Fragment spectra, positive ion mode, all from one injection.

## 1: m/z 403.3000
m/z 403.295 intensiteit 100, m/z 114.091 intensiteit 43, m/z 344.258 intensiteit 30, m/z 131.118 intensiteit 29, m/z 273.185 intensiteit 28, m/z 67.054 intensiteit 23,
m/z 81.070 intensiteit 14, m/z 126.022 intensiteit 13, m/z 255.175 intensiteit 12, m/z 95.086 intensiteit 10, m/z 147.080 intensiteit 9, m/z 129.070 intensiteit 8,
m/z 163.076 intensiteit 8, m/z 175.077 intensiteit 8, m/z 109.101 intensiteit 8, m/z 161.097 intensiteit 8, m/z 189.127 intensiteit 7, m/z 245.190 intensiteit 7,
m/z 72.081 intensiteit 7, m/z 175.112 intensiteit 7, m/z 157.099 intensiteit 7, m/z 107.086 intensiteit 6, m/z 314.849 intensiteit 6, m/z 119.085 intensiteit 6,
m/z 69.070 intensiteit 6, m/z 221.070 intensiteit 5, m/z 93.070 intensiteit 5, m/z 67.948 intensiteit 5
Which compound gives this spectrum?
Low-mass fragments fit 131.118 C6H15N2O+, 129.070 C10H9+, 114.091 C6H12NO+, 109.101 C8H13+, 107.086 C8H11+, 95.086 C7H11+, 93.070 C7H9+, 81.070 C6H9+, 72.081 C4H10N+, 69.070 C5H9+, 67.054 C5H7+. No formula scored well. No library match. It comes off at 316 s.

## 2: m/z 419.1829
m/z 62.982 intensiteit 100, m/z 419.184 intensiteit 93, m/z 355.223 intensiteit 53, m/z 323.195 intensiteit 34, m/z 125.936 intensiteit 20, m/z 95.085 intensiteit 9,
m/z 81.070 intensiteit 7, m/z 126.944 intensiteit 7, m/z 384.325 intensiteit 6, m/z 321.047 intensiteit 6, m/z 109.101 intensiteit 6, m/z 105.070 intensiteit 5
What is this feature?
Low-mass fragments fit 109.101 C8H13+, 105.070 C8H9+, 95.085 C7H11+, 81.070 C6H9+. No formula scored well. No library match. It comes off at 337 s.

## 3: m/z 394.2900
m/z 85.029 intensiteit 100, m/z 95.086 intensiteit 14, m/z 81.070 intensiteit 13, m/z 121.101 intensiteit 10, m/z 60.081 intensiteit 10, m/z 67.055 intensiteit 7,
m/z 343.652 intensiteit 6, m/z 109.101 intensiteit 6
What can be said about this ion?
Low-mass fragments fit 121.101 C9H13+, 109.101 C8H13+, 95.086 C7H11+, 85.029 C4H5O2+, 81.070 C6H9+, 67.055 C5H7+, 60.081 C3H10N+. Often a marker: 85.029 (the acylcarnitine marker); isomers are possible. No formula scored well. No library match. It comes off at 332 s.

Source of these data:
Organism or sample type: Mus musculus
Mass spectrometer: Q Exactive
Preparation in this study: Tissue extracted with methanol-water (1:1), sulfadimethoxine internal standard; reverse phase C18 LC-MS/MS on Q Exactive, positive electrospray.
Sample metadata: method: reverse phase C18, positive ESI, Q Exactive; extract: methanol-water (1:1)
Study: ABX 3D Mouse Plates 1-16
Tags: 3DMouse
